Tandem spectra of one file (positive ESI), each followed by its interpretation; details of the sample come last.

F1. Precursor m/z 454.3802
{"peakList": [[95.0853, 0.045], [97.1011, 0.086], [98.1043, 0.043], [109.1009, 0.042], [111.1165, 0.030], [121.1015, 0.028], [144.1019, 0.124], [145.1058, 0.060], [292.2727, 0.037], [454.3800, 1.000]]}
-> Fragments with one fitting formula: 144.1019 C7H14NO2+, 121.1015 C9H13+, 111.1165 C8H15+, 109.1009 C8H13+, 97.1011 C7H13+, 95.0853 C7H11+. It comes off at 1315 s.

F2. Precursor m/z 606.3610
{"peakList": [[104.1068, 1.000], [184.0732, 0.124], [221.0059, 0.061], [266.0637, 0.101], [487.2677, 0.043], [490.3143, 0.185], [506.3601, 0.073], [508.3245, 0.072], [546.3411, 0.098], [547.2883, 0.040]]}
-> Candidate ion formulas, none certain: C31H53NNaO9+ (score 0.32, explains 100%). Fragments with one fitting formula: 104.1068 C5H14NO+. It comes off at 1434 s.

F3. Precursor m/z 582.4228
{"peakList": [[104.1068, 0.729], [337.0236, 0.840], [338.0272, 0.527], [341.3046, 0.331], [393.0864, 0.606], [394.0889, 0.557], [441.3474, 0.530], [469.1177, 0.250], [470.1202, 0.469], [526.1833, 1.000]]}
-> Fragments with one fitting formula: 104.1068 C5H14NO+. It comes off at 1437 s.

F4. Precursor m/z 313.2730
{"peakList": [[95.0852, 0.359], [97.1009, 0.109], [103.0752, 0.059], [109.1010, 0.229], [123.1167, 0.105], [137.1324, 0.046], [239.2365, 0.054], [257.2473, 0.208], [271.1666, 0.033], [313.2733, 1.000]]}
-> Probably MG 16:0, C19H38O4, as [M+H-H2O]+. It comes off at 1444 s.
Peak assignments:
  95.0852: C7H11+
  97.1009: C7H13+
  103.0752: C5H11O2+
  109.1010: C8H13+
  123.1167: C9H15+
  137.1324: C10H17+
  239.2365: C16H31O+ (C3H6O2 lost)
  257.2473: C16H33O2+ (C3H4O lost)
  313.2733: C19H37O3+ precursor

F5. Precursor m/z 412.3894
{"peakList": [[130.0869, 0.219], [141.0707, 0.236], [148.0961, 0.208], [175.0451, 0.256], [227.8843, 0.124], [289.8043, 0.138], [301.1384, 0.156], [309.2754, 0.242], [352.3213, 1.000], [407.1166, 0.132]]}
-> Fragments with one fitting formula: 148.0961 C6H14NO3+, 130.0869 C6H12NO2+. It comes off at 1462 s.

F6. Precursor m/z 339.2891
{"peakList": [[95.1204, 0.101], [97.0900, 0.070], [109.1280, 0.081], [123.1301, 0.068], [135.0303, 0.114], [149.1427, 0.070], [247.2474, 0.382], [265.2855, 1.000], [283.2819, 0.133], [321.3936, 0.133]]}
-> Composition C21H39O3+; not identified further. A better scan would help confirm this. Much of the strong signal is not assigned to this ion. It comes off at 1487 s.

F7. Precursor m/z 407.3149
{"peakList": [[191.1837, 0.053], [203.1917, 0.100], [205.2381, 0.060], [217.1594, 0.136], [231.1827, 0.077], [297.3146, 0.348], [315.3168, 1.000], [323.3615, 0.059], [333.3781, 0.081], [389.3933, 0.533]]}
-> Composition C25H43O4+; not identified further. A better scan would help confirm this. Much of the strong signal is not assigned to this ion. It comes off at 1494 s.

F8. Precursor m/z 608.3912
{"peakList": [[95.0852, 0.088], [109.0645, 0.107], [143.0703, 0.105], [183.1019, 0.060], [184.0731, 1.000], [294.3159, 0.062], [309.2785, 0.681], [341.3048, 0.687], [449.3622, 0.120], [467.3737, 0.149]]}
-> Ion formula probably C30H59NO9P+. Likely class: Glycerophospholipids. It comes off at 1513 s.
Peak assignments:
  95.0852: C7H11+
  109.0645: C7H9O+
  143.0703: C7H11O3+
  183.1019: C10H15O3+
  184.0731: C5H15NO4P+
  294.3159: C20H40N+
  309.2785: C20H37O2+
  341.3048: C21H41O3+
  449.3622: C28H49O4+
  467.3737: C28H51O5+

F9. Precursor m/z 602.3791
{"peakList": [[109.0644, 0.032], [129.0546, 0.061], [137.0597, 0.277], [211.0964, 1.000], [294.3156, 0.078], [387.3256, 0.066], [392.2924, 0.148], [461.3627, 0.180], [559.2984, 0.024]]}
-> Probably PE 26:3, C31H56NO8P, as [M+H]+. It comes off at 1521 s.
Peak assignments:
  129.0546: C6H9O3+
  137.0597: C8H9O2+
  211.0964: C11H15O4+
  294.3156: C20H40N+
  387.3256: C26H43O2+
  392.2924: C20H43NO4P+
  461.3627: C29H49O4+

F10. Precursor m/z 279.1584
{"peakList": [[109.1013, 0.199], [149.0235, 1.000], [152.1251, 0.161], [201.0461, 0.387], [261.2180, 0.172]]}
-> Likely formula C16H22O4 ([M+H]+, ion C16H23O4+). Likely class: Benzene and substituted derivatives. It comes off at 1522 s.
Candidates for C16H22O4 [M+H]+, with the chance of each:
  Dibutyl phthalate, CCCCOC(=O)c1ccccc1C(=O)OCCCC 0.30
  Octyl hydrogen phthalate, CCCCCCCCOC(=O)c1ccccc1C(=O)O 0.04
  Diisobutyl phthalate, CC(C)COC(=O)c1ccccc1C(=O)OCC(C)C 0.04
  none of these 0.62
Peak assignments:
  109.1013: C8H13+
  149.0235: C8H5O3+

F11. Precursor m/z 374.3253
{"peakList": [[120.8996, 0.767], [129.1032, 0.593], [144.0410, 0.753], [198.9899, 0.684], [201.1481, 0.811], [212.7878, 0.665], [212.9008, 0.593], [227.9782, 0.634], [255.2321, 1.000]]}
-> Composition C21H44NO4+; not identified further. It comes off at 1527 s.

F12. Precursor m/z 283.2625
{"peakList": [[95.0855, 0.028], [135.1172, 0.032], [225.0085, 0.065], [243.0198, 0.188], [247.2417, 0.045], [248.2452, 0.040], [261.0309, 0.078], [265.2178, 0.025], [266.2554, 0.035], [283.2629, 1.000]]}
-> Ion formula probably C18H35O2+. A better scan would help confirm this. It comes off at 1578 s.

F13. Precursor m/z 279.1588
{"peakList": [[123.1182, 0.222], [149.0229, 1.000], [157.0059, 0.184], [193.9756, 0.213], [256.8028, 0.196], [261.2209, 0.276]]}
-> Composition C16H23O4+; not identified further. A better scan would help confirm this. It comes off at 1582 s.

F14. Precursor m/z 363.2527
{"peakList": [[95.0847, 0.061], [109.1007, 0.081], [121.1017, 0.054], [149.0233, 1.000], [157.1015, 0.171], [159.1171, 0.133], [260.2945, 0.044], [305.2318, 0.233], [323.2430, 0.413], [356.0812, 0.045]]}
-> Ion formula probably C22H35O4+. Likely class: Benzene and substituted derivatives. It comes off at 1602 s.
Peak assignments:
  95.0847: C7H11+
  109.1007: C8H13+
  121.1017: C9H13+
  149.0233: C8H5O3+
  157.1015: C12H13+
  159.1171: C12H15+

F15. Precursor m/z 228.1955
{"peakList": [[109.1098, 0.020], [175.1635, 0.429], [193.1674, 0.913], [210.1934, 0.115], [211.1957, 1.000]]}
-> Ion formula probably C13H26NO2+. Much of the strong signal is not assigned to this ion. It comes off at 1662 s.

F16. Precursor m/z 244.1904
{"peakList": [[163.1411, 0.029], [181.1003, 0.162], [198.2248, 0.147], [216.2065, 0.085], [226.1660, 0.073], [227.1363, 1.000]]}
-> Composition C13H26NO3+; not identified further. A better scan would help confirm this. Much of the strong signal is not assigned to this ion. It comes off at 1663 s.

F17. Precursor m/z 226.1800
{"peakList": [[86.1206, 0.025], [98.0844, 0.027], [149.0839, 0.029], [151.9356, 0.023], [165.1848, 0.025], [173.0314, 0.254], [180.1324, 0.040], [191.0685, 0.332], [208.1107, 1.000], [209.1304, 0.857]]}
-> Composition C13H24NO2+; not identified further. A better scan would help confirm this. Much of the strong signal is not assigned to this ion. It comes off at 1667 s.

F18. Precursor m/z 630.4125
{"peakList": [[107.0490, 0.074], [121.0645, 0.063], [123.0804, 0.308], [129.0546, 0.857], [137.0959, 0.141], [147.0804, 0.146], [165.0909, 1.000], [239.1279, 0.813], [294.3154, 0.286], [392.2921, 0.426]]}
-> Ion formula probably C33H61NO8P+. A better scan would help confirm this. It comes off at 1717 s.
Candidates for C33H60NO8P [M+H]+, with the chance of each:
  CCCCCC=CCC=CCC=CCCCCCCCCC(=O)OCC(O)COP(=O)(O)OCCNC(=O)CCCCC 0.11
  none of these 0.89
Peak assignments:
  107.0490: C7H7O+
  121.0645: C8H9O+
  123.0804: C8H11O+
  129.0546: C6H9O3+
  137.0959: C9H13O+
  147.0804: C10H11O+
  165.0909: C10H13O2+
  239.1279: C13H19O4+
  294.3154: C20H40N+
  392.2921: C20H43NO4P+

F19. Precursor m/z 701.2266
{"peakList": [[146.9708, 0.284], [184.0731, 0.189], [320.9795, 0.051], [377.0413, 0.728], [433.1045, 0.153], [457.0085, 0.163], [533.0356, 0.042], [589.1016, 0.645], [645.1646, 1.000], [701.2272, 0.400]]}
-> Candidate ion formulas, none certain: C25H42N4O17P+ (score 0.31, explains 90%). Losses from the precursor: C4H8 to 645.1646. It comes off at 1733 s.

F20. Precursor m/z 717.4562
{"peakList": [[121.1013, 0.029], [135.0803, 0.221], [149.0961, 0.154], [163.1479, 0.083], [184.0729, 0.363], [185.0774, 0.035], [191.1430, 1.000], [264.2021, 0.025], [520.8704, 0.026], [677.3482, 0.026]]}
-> Fragments with one fitting formula: 163.1479 C12H19+, 149.0961 C10H13O+. It comes off at 1800 s.

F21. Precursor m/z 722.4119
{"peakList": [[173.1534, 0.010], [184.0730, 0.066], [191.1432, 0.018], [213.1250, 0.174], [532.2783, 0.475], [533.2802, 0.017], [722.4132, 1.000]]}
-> Tentatively Antioxidant TH-1790, Cc1cc(C(C)(C)C)c(O)c(C)c1Cn1c(=O)n(Cc2c(C)cc(C(C)(C)C)c(O)c2C)c(=O)n(Cc2c(C)cc(C(C)(C)C)c(O)c2C)c1=O (C42H57N3O6, [M+Na]+). Likely class: Benzene and substituted derivatives. It comes off at 1804 s.
Candidates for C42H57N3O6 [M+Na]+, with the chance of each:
  Antioxidant TH-1790, Cc1cc(C(C)(C)C)c(O)c(C)c1Cn1c(=O)n(Cc2c(C)cc(C(C)(C)C)c(O)c2C)c(=O)n(Cc2c(C)cc(C(C)(C)C)c(O)c2C)c1=O 0.56
  CCc1cc(Cn2c(=O)n(Cc3cc(CC)c(O)c(C(C)(C)C)c3)c(=O)n(Cc3cc(CC)c(O)c(C(C)(C)C)c3)c2=O)cc(C(C)(C)C)c1O 0.04
  CC(C)c1cc(Cn2c(=O)n(Cc3cc(C(C)C)c(O)c(C(C)C)c3)c(=O)n(Cc3cc(C(C)C)c(O)c(C(C)C)c3)c2=O)cc(C(C)C)c1O 0.04
  none of these 0.36
Peak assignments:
  184.0730: C10H11NNaO+
  213.1250: C13H18NaO+
  722.4132: C42H57N3NaO6+ precursor

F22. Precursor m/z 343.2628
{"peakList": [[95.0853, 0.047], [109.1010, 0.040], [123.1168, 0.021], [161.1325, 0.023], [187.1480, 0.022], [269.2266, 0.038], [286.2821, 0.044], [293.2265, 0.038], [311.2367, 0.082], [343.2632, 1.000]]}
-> Tentatively the lipid FA 22:6 methyl ester (C23H34O2, [M+H]+). It comes off at 1831 s.
Peak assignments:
  95.0853: C7H11+
  109.1010: C8H13+
  123.1168: C9H15+
  161.1325: C12H17+
  187.1480: C14H19+
  269.2266: C20H29+ (C3H6O2 lost)
  293.2265: C22H29+ (CH6O2 lost)
  311.2367: C22H31O+ (CH4O lost)
  343.2632: C23H35O2+ precursor

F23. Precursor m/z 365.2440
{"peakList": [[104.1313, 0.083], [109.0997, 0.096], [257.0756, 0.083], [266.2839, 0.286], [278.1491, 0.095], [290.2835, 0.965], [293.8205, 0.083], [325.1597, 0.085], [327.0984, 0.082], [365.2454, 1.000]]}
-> Ion formula probably C23H34NaO2+. This ion alone may not settle the call. It comes off at 1847 s.

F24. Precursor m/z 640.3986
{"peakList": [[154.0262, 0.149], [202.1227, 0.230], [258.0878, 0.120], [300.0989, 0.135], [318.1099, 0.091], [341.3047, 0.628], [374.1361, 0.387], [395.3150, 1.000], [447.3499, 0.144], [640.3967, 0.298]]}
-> Candidate ion formulas, none certain: C34H59NO8P+ (score 0.09, explains 97%). It comes off at 1870 s.

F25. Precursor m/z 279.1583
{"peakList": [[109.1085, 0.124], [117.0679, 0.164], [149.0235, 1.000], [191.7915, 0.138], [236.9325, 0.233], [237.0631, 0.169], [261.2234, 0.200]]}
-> Likely formula C16H22O4 ([M+H]+, ion C16H23O4+). It comes off at 1896 s.

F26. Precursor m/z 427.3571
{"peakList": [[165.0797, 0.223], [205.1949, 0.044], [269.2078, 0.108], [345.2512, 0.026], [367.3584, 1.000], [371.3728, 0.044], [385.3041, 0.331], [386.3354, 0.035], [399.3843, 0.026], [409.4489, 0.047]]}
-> Ion formula probably C29H47O2+. A better scan would help confirm this. It comes off at 1923 s.

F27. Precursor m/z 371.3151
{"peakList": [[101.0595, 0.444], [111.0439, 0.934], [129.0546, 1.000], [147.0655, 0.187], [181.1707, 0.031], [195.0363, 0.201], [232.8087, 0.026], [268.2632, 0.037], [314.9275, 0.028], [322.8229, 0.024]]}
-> Likely Di(2-ethylhexyl) adipate, CCCCC(CC)COC(=O)CCCCC(=O)OCC(CC)CCCC (C22H42O4, [M+H]+). Likely class: Fatty Acyls. It comes off at 1982 s.
Candidates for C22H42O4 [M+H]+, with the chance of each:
  Di(2-ethylhexyl) adipate, CCCCC(CC)COC(=O)CCCCC(=O)OCC(CC)CCCC 0.75
  Dioctyl adipate, CCCCCCCCOC(=O)CCCCC(=O)OCCCCCCCC 0.05
  none of these 0.20
Peak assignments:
  101.0595: C5H9O2+
  111.0439: C6H7O2+
  129.0546: C6H9O3+
  147.0655: C6H11O4+

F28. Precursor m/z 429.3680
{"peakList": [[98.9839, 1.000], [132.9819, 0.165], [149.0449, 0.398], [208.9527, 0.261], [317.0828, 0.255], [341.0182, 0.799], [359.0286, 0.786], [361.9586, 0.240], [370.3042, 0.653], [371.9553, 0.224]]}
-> Likely siloxane background ion. It comes off at 1995 s.

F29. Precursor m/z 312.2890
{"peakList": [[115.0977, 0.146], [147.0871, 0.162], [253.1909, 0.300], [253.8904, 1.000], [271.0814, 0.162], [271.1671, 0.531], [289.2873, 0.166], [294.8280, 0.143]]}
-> Ion formula probably C19H38NO2+. It comes off at 2012 s.

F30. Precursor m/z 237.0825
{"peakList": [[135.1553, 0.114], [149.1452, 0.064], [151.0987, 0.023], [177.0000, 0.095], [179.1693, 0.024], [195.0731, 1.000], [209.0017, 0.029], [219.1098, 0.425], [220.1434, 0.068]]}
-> Reads as calcium adduct ion (CaC8H21O3S+). A better scan would help confirm this. It comes off at 2032 s.

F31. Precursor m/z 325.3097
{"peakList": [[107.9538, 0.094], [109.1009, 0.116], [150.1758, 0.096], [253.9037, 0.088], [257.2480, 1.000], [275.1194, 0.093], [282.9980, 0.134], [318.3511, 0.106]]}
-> Ion formula probably C21H41O2+. It comes off at 2043 s.
Candidates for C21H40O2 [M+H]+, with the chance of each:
  cyclopentyl hexadecanoate, CCCCCCCCCCCCCCCC(=O)OC1CCCC1 0.17
  none of these 0.83
Peak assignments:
  109.1009: C8H13+
  257.2480: C16H33O2+ (C5H8 lost)

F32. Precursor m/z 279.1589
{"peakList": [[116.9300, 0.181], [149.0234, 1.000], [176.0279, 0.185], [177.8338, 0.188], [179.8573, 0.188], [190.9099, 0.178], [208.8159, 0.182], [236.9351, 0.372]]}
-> Likely formula C16H22O4 ([M+H]+, ion C16H23O4+). It comes off at 2081 s.

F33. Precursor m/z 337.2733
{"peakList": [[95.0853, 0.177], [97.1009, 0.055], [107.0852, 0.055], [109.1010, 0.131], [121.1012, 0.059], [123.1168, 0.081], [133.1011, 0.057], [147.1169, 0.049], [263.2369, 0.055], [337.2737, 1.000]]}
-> Probably MG 18:2, C21H38O4, as [M+H-H2O]+. It comes off at 2117 s.
Peak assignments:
  95.0853: C7H11+
  97.1009: C7H13+
  107.0852: C8H11+
  109.1010: C8H13+
  121.1012: C9H13+
  123.1168: C9H15+
  133.1011: C10H13+
  147.1169: C11H15+
  263.2369: C18H31O+ (C3H6O2 lost)
  337.2737: C21H37O3+ precursor

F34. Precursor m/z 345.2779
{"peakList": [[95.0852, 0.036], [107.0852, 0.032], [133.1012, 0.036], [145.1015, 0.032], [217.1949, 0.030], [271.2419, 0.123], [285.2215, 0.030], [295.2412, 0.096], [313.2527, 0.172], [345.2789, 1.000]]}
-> Composition C23H37O2+; not identified further. Likely class: Fatty Acyls. It comes off at 2139 s.
Peak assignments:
  95.0852: C7H11+
  107.0852: C8H11+
  133.1012: C10H13+
  145.1015: C11H13+
  217.1949: C16H25+
  271.2419: C20H31+ (C3H6O2 lost)
  285.2215: C20H29O+ (C3H8O lost)
  295.2412: C22H31+ (CH6O2 lost)
  313.2527: C22H33O+ (CH4O lost)
  345.2789: C23H37O2+ precursor

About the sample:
Sample origin: Papio anubis
MS platform: LTQ Orbitrap Velos (Thermo Scientific)
Preparation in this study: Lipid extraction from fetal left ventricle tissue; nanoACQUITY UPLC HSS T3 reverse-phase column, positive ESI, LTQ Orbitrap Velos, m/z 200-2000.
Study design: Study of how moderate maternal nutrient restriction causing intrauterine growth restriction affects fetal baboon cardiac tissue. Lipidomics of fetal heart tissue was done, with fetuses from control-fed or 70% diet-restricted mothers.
Material: fetal cardiac tissue
Title: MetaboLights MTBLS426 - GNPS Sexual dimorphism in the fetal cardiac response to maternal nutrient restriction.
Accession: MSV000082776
